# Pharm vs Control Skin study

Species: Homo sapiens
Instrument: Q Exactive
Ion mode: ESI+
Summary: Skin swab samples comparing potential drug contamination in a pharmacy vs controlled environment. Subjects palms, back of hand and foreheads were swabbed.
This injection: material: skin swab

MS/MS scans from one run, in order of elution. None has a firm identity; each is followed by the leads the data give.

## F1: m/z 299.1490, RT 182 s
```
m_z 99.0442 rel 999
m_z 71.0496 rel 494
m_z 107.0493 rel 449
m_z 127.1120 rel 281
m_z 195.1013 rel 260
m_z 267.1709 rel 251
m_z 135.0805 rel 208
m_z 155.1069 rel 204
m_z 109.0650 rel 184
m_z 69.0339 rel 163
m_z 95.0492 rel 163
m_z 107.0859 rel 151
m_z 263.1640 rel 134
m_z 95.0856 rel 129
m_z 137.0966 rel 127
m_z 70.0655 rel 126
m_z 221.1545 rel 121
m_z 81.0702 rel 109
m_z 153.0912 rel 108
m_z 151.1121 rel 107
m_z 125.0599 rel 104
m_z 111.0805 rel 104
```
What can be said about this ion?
Mass differences fit C6H10O4 to 153.0912, C6H10O5 to 137.0966. Fragments with one fitting formula: 155.1069 C9H15O2+, 153.0912 C9H13O2+, 151.1121 C10H15O+, 137.0966 C9H13O+, 135.0805 C9H11O+, 127.1120 C8H15O+, 125.0599 C7H9O2+, 111.0805 C7H11O+, 109.0650 C7H9O+, 107.0859 C8H11+, 107.0493 C7H7O+, 99.0442 C5H7O2+, 95.0856 C7H11+, 95.0492 C6H7O+, 81.0702 C6H9+, 71.0496 C4H7O+, 70.0655 C4H8N+, 69.0339 C4H5O+. No formula scored well. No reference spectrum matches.

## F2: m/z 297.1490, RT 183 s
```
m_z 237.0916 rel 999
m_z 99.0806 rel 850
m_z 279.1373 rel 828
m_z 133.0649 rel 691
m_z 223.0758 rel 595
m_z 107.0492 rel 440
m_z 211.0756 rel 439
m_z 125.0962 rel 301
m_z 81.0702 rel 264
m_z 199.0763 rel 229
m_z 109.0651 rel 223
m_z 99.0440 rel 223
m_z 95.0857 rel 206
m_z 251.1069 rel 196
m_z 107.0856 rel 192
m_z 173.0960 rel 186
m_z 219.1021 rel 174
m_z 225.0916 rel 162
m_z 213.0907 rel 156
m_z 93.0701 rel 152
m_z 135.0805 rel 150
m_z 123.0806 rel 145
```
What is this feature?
Mass differences fit C2H6O to 251.1069, C6H6 to 219.1021. Fragments with one fitting formula: 173.0960 C12H13O+, 135.0805 C9H11O+, 125.0962 C8H13O+, 123.0806 C8H11O+, 109.0651 C7H9O+, 107.0856 C8H11+, 107.0492 C7H7O+, 99.0806 C6H11O+, 99.0440 C5H7O2+, 95.0857 C7H11+, 93.0701 C7H9+, 81.0702 C6H9+. No formula scored well. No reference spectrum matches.

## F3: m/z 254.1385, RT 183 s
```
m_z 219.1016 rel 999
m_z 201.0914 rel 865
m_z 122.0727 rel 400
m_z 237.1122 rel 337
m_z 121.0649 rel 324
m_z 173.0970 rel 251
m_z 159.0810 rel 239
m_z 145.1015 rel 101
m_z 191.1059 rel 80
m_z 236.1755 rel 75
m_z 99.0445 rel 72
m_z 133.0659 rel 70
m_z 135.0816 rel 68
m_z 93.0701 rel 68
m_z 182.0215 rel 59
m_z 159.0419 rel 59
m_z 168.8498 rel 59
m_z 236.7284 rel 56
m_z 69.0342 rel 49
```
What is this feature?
Tentative composition C13H20NO4+. Confidence 0.53.
Peak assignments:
69.0342 = C4H5O+ (loss of C9H15NO3)
93.0701 = C7H9+ (loss of C6H11NO4)
99.0445 = C5H7O2+ (loss of C8H13NO2)
121.0649 = C8H9O+ (loss of C5H11NO3)
122.0727 = C8H10O+•
133.0659 = C9H9O+ (loss of C4H11NO3)
135.0816 = C9H11O+ (loss of C4H9NO3)
145.1015 = C11H13+ (loss of C2H7NO4)
159.0810 = C11H11O+ (loss of C2H9NO3)
173.0970 = C12H13O+ (loss of CH7NO3)
201.0914 = C13H13O2+ (loss of 2 H2O + NH3)
219.1016 = C13H15O3+ (loss of H2O + NH3)
237.1122 = C13H17O4+ (loss of NH3)

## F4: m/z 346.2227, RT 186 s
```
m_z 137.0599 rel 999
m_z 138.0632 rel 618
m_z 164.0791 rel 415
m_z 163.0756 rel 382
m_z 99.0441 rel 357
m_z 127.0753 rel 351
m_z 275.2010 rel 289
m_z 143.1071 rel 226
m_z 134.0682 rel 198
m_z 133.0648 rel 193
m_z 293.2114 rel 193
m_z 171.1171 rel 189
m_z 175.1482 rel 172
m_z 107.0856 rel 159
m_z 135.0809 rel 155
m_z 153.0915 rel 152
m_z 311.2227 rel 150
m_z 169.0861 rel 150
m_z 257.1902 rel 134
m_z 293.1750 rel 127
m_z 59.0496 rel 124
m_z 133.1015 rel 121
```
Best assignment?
C17H32NO6+; most likely C17H28O6 as [M+NH4]+. No structure assigned. A better scan would help confirm this. Confidence 0.92.
Peak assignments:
59.0496 = C3H7O+
99.0441 = C5H7O2+
107.0856 = C8H11+
127.0753 = C7H11O2+
133.0648 = C9H9O+
133.1015 = C10H13+
135.0809 = C9H11O+
137.0599 = C8H9O2+
143.1071 = C8H15O2+
153.0915 = C9H13O2+ (loss of C8H19NO4)
163.0756 = C10H11O2+ (loss of C7H21NO4)
169.0861 = C9H13O3+ (loss of C8H19NO3)
171.1171 = C13H15+ (loss of C4H17NO6)
175.1482 = C13H19+ (loss of C4H13NO6)
293.1750 = C17H25O4+ (loss of 2 H2O + NH3)

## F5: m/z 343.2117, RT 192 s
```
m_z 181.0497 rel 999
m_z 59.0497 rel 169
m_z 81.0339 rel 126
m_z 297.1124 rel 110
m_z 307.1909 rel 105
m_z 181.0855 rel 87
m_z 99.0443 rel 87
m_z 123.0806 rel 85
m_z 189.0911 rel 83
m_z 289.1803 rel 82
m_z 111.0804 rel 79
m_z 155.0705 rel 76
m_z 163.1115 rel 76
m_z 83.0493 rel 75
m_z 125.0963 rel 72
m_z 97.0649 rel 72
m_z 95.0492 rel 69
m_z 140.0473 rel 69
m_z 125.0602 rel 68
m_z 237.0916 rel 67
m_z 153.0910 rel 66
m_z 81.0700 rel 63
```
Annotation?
Tentative composition C18H31O6+. Confidence 0.88.
Peak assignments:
59.0497 = C3H7O+
81.0339 = C5H5O+
81.0700 = C6H9+
83.0493 = C5H7O+
95.0492 = C6H7O+
97.0649 = C6H9O+
99.0443 = C5H7O2+
111.0804 = C7H11O+
123.0806 = C8H11O+
125.0602 = C7H9O2+
125.0963 = C8H13O+
153.0910 = C9H13O2+ (loss of C9H18O4)
155.0705 = C8H11O3+ (loss of C10H20O3)
163.1115 = C11H15O+ (loss of C7H16O5)
181.0497 = C9H9O4+ (loss of C9H22O2)
181.0855 = C10H13O3+ (loss of C8H18O3)
289.1803 = C18H25O3+ (loss of 3 H2O)
307.1909 = C18H27O4+ (loss of 2 H2O)

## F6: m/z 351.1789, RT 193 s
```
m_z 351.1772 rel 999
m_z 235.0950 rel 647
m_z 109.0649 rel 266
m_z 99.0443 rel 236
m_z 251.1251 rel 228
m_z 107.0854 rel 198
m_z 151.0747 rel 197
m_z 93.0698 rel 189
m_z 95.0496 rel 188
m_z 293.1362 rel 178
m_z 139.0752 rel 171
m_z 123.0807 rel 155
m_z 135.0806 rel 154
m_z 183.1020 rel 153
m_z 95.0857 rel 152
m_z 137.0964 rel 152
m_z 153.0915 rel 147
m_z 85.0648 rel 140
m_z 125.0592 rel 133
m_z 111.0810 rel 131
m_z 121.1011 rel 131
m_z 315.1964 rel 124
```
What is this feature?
Fragments with one fitting formula: 153.0915 C9H13O2+, 137.0964 C9H13O+, 135.0806 C9H11O+, 123.0807 C8H11O+, 121.1011 C9H13+, 111.0810 C7H11O+, 109.0649 C7H9O+, 107.0854 C8H11+, 99.0443 C5H7O2+, 95.0857 C7H11+, 95.0496 C6H7O+, 93.0698 C7H9+, 85.0648 C5H9O+. No formula scored well. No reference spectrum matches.

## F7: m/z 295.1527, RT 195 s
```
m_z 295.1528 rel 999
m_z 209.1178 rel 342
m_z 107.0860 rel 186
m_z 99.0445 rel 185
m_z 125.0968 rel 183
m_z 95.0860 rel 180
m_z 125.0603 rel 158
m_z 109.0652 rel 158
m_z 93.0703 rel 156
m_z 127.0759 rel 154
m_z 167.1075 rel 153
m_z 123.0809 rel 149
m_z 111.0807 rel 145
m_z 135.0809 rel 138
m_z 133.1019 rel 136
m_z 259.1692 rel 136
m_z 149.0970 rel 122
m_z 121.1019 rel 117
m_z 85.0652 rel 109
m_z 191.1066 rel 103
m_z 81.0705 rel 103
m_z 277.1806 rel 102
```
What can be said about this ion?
Tentative composition C14H24NaO5+. This ion alone may not settle the call. Confidence 0.86.
Peak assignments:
81.0705 = C6H9+
85.0652 = C5H9O+
93.0703 = C7H9+
95.0860 = C7H11+
99.0445 = C5H7O2+ (loss of C9H17NaO3)
107.0860 = C8H11+ (loss of C6H13NaO5)
109.0652 = C7H9O+ (loss of C7H15NaO4)
111.0807 = C7H11O+ (loss of C7H13NaO4)
121.1019 = C9H13+ (loss of C5H11NaO5)
123.0809 = C8H11O+ (loss of C6H13NaO4)
125.0603 = C7H9O2+ (loss of C7H15NaO3)
125.0968 = C8H13O+ (loss of C6H11NaO4)
127.0759 = C7H11O2+ (loss of C7H13NaO3)
133.1019 = C10H13+ (loss of C4H11NaO5)
135.0809 = C9H11O+ (loss of C5H13NaO4)
149.0970 = C10H13O+ (loss of C4H11NaO4)
167.1075 = C10H15O2+ (loss of C4H9NaO3)
191.1066 = C12H15O2+ (loss of C2H9NaO3)
209.1178 = C12H17O3+ (loss of C2H7NaO2)
295.1528 = C14H24NaO5+ (precursor)

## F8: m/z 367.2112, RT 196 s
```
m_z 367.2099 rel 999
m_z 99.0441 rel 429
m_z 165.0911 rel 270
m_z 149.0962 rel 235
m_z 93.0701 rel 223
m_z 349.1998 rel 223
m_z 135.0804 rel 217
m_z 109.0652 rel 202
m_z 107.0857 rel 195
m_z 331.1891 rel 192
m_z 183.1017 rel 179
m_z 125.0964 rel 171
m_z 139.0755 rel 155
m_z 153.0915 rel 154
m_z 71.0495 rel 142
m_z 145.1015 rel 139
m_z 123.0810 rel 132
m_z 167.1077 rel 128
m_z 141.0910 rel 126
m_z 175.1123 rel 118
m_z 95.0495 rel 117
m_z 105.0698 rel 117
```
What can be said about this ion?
Mass differences fit H2O to 349.1998, 2 H2O to 331.1891. Tentative formulas, best first: C20H31O6+ 0.77. If C20H31O6+: fragments: 183.1017 C10H15O3+, 175.1123 C12H15O+, 167.1077 C10H15O2+, 165.0911 C10H13O2+, 153.0915 C9H13O2+, 149.0962 C10H13O+, 145.1015 C11H13+, 141.0910 C8H13O2+, 139.0755 C8H11O2+, 135.0804 C9H11O+, 125.0964 C8H13O+, 123.0810 C8H11O+, 109.0652 C7H9O+, 107.0857 C8H11+, 105.0698 C8H9+, 99.0441 C5H7O2+, 95.0495 C6H7O+, 93.0701 C7H9+, 71.0495 C4H7O+. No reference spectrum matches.

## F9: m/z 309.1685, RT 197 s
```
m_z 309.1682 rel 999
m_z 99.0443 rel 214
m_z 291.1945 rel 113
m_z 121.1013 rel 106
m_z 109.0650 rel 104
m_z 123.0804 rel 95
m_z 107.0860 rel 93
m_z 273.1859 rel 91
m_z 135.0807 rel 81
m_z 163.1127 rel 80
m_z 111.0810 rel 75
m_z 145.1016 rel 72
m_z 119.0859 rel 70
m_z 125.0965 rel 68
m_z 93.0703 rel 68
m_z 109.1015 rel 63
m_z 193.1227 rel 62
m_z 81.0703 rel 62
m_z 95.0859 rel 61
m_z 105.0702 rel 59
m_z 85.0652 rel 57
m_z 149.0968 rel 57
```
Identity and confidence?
Fragments with one fitting formula: 149.0968 C10H13O+, 145.1016 C11H13+, 135.0807 C9H11O+, 125.0965 C8H13O+, 123.0804 C8H11O+, 121.1013 C9H13+, 119.0859 C9H11+, 111.0810 C7H11O+, 109.1015 C8H13+, 109.0650 C7H9O+, 107.0860 C8H11+, 105.0702 C8H9+, 99.0443 C5H7O2+, 95.0859 C7H11+, 93.0703 C7H9+, 85.0652 C5H9O+, 81.0703 C6H9+. No formula scored well. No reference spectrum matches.

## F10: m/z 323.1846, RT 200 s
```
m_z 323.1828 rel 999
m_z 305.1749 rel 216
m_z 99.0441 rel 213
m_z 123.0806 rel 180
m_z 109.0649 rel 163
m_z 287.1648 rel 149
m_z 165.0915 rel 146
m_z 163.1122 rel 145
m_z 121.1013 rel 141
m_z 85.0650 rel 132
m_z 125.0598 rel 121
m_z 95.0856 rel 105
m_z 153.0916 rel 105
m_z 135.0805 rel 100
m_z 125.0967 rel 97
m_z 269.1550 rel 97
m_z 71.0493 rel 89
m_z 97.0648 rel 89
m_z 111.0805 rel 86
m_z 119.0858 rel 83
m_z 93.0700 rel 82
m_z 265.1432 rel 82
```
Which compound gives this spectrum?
Mass differences fit H2O to 305.1749. Fragments with one fitting formula: 165.0915 C10H13O2+, 163.1122 C11H15O+, 153.0916 C9H13O2+, 135.0805 C9H11O+, 125.0967 C8H13O+, 125.0598 C7H9O2+, 123.0806 C8H11O+, 121.1013 C9H13+, 119.0858 C9H11+, 111.0805 C7H11O+, 109.0649 C7H9O+, 99.0441 C5H7O2+, 97.0648 C6H9O+, 95.0856 C7H11+, 93.0700 C7H9+, 85.0650 C5H9O+, 71.0493 C4H7O+. No formula scored well. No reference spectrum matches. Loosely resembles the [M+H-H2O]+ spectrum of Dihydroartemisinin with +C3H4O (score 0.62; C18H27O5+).

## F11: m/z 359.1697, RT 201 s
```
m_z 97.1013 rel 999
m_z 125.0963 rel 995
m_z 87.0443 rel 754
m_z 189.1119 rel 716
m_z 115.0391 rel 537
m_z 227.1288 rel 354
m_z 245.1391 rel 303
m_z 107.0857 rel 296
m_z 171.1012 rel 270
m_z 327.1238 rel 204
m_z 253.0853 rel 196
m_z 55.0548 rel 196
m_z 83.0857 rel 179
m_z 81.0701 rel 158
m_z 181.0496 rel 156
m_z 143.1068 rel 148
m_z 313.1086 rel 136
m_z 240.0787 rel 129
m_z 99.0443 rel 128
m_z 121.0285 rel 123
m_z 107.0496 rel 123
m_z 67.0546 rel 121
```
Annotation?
Tentative composition C17H27O8+.
Peak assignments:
55.0548 = C4H7+
67.0546 = C5H7+
81.0701 = C6H9+
83.0857 = C6H11+
87.0443 = C4H7O2+
97.1013 = C7H13+
99.0443 = C5H7O2+
107.0496 = C7H7O+
107.0857 = C8H11+
115.0391 = C5H7O3+
121.0285 = C7H5O2+
125.0963 = C8H13O+
143.1068 = C8H15O2+
171.1012 = C9H15O3+ (loss of C8H12O5)
181.0496 = C9H9O4+ (loss of C8H18O4)
189.1119 = C9H17O4+ (loss of C8H10O4)
227.1288 = C12H19O4+ (loss of C5H8O4)
240.0787 = C15H12O3+•
245.1391 = C12H21O5+ (loss of C5H6O3)

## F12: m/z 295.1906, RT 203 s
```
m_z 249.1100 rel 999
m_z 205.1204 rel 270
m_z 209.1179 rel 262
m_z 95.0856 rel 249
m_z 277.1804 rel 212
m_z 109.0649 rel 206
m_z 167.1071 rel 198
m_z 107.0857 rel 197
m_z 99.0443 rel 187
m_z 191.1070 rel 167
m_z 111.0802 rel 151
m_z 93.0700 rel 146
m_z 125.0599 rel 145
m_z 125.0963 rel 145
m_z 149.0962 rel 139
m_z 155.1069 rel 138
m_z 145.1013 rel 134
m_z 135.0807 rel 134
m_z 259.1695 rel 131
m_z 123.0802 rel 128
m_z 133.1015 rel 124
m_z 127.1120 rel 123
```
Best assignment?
Composition C17H27O4+; not identified further. Confidence 0.98.
Peak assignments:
93.0700 = C7H9+
95.0856 = C7H11+
99.0443 = C5H7O2+ (loss of C12H20O2)
107.0857 = C8H11+ (loss of C9H16O4)
109.0649 = C7H9O+ (loss of C10H18O3)
111.0802 = C7H11O+ (loss of C10H16O3)
123.0802 = C8H11O+ (loss of C9H16O3)
125.0599 = C7H9O2+ (loss of C10H18O2)
125.0963 = C8H13O+ (loss of C9H14O3)
127.1120 = C8H15O+ (loss of C9H12O3)
133.1015 = C10H13+ (loss of C7H14O4)
135.0807 = C9H11O+ (loss of C8H16O3)
145.1013 = C11H13+ (loss of C6H14O4)
149.0962 = C10H13O+ (loss of C7H14O3)
155.1069 = C9H15O2+ (loss of C8H12O2)
167.1071 = C10H15O2+ (loss of C7H12O2)
191.1070 = C12H15O2+ (loss of C5H12O2)
209.1179 = C12H17O3+ (loss of C5H10O)
259.1695 = C17H23O2+ (loss of 2 H2O)
277.1804 = C17H25O3+ (loss of H2O)

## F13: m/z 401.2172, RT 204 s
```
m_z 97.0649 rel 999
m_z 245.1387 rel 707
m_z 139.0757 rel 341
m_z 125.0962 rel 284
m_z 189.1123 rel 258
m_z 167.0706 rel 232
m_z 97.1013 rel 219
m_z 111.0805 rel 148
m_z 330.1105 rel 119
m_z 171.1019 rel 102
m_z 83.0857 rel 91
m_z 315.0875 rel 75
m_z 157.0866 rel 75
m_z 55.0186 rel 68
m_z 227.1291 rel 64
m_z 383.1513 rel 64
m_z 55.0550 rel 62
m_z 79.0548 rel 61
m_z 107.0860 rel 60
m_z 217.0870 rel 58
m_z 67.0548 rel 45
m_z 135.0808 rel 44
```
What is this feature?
Tentative composition C20H33O8+. This spectrum alone may not be enough to confirm it. Confidence 0.64.
Peak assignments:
55.0186 = C3H3O+
55.0550 = C4H7+
67.0548 = C5H7+
79.0548 = C6H7+
83.0857 = C6H11+
97.0649 = C6H9O+
97.1013 = C7H13+
107.0860 = C8H11+
111.0805 = C7H11O+
125.0962 = C8H13O+
135.0808 = C9H11O+
139.0757 = C8H11O2+
157.0866 = C8H13O3+
167.0706 = C9H11O3+
171.1019 = C9H15O3+
189.1123 = C9H17O4+
217.0870 = C13H13O3+ (loss of C7H20O5)
227.1291 = C12H19O4+ (loss of C8H14O4)
245.1387 = C12H21O5+ (loss of C8H12O3)

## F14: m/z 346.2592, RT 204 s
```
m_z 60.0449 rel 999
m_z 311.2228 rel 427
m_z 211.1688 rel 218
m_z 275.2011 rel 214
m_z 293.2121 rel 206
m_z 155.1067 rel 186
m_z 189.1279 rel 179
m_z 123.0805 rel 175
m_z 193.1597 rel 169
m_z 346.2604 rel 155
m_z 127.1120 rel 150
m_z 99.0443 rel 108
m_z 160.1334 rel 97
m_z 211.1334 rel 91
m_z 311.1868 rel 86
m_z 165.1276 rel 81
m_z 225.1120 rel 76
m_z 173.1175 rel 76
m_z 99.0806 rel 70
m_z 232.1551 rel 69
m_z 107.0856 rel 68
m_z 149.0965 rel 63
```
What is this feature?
Tentative composition C18H36NO5+. Confidence 0.88.
Peak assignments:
60.0449 = C2H6NO+
99.0443 = C5H7O2+
99.0806 = C6H11O+
107.0856 = C8H11+
123.0805 = C8H11O+
127.1120 = C8H15O+
149.0965 = C10H13O+ (loss of C8H23NO4)
155.1067 = C9H15O2+ (loss of C9H21NO3)
160.1334 = C8H18NO2+ (loss of C10H18O3)
165.1276 = C11H17O+ (loss of C7H19NO4)
173.1175 = C9H17O3+ (loss of C9H19NO2)
189.1279 = C13H17O+ (loss of C5H19NO4)
211.1688 = C13H23O2+ (loss of C5H13NO3)
232.1551 = C11H22NO4+ (loss of C7H14O)
275.2011 = C18H27O2+ (loss of H9NO3)
293.2121 = C18H29O3+ (loss of 2 H2O + NH3)
311.2228 = C18H31O4+ (loss of H2O + NH3)
346.2604 = C18H36NO5+ (precursor)

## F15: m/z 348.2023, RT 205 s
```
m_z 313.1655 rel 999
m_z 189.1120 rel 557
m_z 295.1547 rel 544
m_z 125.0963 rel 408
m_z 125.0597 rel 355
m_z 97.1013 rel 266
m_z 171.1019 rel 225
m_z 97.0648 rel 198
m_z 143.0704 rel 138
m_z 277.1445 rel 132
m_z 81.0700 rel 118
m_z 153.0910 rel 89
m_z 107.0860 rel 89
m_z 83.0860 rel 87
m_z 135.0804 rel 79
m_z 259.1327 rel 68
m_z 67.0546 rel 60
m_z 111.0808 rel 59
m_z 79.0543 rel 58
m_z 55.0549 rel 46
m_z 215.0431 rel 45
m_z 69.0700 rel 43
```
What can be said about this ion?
Tentative composition C16H30NO7+.
Peak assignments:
55.0549 = C4H7+
67.0546 = C5H7+
69.0700 = C5H9+
79.0543 = C6H7+
81.0700 = C6H9+
83.0860 = C6H11+
97.0648 = C6H9O+
97.1013 = C7H13+
107.0860 = C8H11+
111.0808 = C7H11O+
125.0597 = C7H9O2+
125.0963 = C8H13O+
135.0804 = C9H11O+
143.0704 = C7H11O3+
153.0910 = C9H13O2+ (loss of C7H17NO5)
171.1019 = C9H15O3+ (loss of C7H15NO4)
189.1120 = C9H17O4+ (loss of C7H13NO3)
259.1327 = C16H19O3+ (loss of H11NO4)
277.1445 = C16H21O4+ (loss of H9NO3)
295.1547 = C16H23O5+ (loss of 2 H2O + NH3)
313.1655 = C16H25O6+ (loss of H2O + NH3)

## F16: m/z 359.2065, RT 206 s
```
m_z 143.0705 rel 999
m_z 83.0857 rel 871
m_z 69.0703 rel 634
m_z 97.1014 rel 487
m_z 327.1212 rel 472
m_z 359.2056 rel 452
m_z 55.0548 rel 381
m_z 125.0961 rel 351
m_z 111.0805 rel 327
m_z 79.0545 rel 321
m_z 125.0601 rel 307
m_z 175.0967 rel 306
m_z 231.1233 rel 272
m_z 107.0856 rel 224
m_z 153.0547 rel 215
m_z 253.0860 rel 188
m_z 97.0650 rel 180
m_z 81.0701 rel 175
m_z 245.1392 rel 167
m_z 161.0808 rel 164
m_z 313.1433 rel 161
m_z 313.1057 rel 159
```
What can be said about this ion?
C18H31O7+; most likely C18H30O7 as [M+H]+. No structure assigned. Confidence 0.81.
Peak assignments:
55.0548 = C4H7+
69.0703 = C5H9+
79.0545 = C6H7+
81.0701 = C6H9+
83.0857 = C6H11+
97.0650 = C6H9O+
97.1014 = C7H13+
107.0856 = C8H11+
111.0805 = C7H11O+
125.0601 = C7H9O2+
125.0961 = C8H13O+
143.0705 = C7H11O3+
153.0547 = C8H9O3+
161.0808 = C7H13O4+ (loss of C11H18O3)
175.0967 = C8H15O4+ (loss of C10H16O3)
231.1233 = C11H19O5+ (loss of C7H12O2)
245.1392 = C12H21O5+ (loss of C6H10O2)
359.2056 = C18H31O7+ (precursor)
Structure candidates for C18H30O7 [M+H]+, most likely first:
9-[(8-carboxyoctanoyl)oxy]-9-oxononanoic acid, O=C(O)CCCCCCCC(=O)OC(=O)CCCCCCCC(=O)O 12%
other 88%

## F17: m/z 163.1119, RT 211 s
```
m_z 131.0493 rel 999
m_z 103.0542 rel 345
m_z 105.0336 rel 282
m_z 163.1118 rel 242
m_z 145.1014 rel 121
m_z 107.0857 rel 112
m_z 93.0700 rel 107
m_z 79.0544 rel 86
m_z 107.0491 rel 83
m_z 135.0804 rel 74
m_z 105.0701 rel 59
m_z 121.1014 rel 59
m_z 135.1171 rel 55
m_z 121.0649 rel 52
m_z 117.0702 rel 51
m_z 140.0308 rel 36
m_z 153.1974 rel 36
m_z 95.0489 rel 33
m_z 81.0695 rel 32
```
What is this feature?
Composition C11H15O+; not identified further.

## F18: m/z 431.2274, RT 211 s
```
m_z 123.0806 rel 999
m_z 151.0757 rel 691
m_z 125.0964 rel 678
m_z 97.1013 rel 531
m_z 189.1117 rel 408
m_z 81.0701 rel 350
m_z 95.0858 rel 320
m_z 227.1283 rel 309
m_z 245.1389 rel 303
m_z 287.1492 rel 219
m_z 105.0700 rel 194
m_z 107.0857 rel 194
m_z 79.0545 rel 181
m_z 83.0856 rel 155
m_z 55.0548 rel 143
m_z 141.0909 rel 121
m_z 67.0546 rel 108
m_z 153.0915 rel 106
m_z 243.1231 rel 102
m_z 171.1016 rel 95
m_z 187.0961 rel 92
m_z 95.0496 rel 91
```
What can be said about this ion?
Tentative composition C21H35O9+.
Peak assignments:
55.0548 = C4H7+
67.0546 = C5H7+
79.0545 = C6H7+
81.0701 = C6H9+
83.0856 = C6H11+
95.0496 = C6H7O+
95.0858 = C7H11+
97.1013 = C7H13+
105.0700 = C8H9+
107.0857 = C8H11+
123.0806 = C8H11O+
125.0964 = C8H13O+
141.0909 = C8H13O2+
151.0757 = C9H11O2+
153.0915 = C9H13O2+
171.1016 = C9H15O3+
187.0961 = C9H15O4+
189.1117 = C9H17O4+
227.1283 = C12H19O4+
243.1231 = C12H19O5+ (loss of C9H16O4)
245.1389 = C12H21O5+ (loss of C9H14O4)
287.1492 = C14H23O6+ (loss of C7H12O3)

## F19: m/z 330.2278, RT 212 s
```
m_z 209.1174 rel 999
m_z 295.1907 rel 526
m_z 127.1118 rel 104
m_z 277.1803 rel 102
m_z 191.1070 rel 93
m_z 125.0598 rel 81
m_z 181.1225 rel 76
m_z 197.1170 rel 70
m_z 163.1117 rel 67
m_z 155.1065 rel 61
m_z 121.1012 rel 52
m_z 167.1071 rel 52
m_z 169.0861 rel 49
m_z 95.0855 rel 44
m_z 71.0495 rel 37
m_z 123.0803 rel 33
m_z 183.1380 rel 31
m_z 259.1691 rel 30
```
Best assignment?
C17H32NO5+; most likely C17H28O5 as [M+NH4]+. No structure assigned. Much of the strong signal is not assigned to this ion.

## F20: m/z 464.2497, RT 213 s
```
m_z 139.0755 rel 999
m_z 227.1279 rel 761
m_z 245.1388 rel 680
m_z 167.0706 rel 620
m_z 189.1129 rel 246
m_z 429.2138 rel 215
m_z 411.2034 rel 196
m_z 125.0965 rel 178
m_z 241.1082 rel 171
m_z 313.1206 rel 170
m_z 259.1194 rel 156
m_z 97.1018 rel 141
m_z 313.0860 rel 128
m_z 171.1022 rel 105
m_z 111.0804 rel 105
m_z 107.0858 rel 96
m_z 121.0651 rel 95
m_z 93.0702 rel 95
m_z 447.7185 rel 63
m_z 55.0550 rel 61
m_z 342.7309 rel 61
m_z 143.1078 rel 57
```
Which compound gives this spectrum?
Tentative composition C21H38NO10+.
Peak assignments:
55.0550 = C4H7+
93.0702 = C7H9+
97.1018 = C7H13+
107.0858 = C8H11+
111.0804 = C7H11O+
121.0651 = C8H9O+
125.0965 = C8H13O+
139.0755 = C8H11O2+
143.1078 = C8H15O2+
167.0706 = C9H11O3+
171.1022 = C9H15O3+
189.1129 = C9H17O4+
227.1279 = C12H19O4+
241.1082 = C12H17O5+
245.1388 = C12H21O5+
429.2138 = C21H33O9+ (loss of H2O + NH3)

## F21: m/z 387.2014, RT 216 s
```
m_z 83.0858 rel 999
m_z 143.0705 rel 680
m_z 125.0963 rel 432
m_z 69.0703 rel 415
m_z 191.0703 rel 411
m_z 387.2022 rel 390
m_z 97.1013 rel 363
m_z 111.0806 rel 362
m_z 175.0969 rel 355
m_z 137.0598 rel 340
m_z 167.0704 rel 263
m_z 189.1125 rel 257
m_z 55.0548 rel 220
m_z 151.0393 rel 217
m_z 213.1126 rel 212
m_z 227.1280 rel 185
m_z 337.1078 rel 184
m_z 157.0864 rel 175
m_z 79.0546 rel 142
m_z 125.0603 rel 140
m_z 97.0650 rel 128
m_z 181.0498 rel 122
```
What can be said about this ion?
C19H31O8+; most likely C19H30O8 as [M+H]+. No structure assigned. Confidence 0.77.
Peak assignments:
55.0548 = C4H7+
69.0703 = C5H9+
79.0546 = C6H7+
83.0858 = C6H11+
97.0650 = C6H9O+
97.1013 = C7H13+
111.0806 = C7H11O+
125.0603 = C7H9O2+
125.0963 = C8H13O+
137.0598 = C8H9O2+
143.0705 = C7H11O3+
151.0393 = C8H7O3+
157.0864 = C8H13O3+
167.0704 = C9H11O3+
175.0969 = C8H15O4+
181.0498 = C9H9O4+
189.1125 = C9H17O4+ (loss of C10H14O4)
191.0703 = C11H11O3+ (loss of C8H20O5)
213.1126 = C11H17O4+ (loss of C8H14O4)
227.1280 = C12H19O4+ (loss of C7H12O4)
387.2022 = C19H31O8+ (precursor)

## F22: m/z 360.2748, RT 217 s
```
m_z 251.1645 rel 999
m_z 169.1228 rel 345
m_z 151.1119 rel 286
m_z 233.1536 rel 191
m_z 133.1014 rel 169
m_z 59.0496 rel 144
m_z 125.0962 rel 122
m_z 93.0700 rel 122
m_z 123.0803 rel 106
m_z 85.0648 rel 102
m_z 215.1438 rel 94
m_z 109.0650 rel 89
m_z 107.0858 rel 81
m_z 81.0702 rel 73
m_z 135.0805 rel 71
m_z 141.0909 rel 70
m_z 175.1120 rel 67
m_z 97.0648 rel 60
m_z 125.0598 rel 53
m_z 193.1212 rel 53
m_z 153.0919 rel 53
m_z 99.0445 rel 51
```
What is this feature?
Tentative composition C19H38NO5+. This spectrum alone may not be enough to confirm it. Confidence 0.68.
Peak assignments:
59.0496 = C3H7O+
81.0702 = C6H9+
85.0648 = C5H9O+
93.0700 = C7H9+
97.0648 = C6H9O+
99.0445 = C5H7O2+
107.0858 = C8H11+
109.0650 = C7H9O+
123.0803 = C8H11O+
125.0598 = C7H9O2+
125.0962 = C8H13O+
133.1014 = C10H13+
135.0805 = C9H11O+
141.0909 = C8H13O2+
151.1119 = C10H15O+
153.0919 = C9H13O2+
169.1228 = C10H17O2+ (loss of C9H21NO3)
175.1120 = C12H15O+ (loss of C7H23NO4)
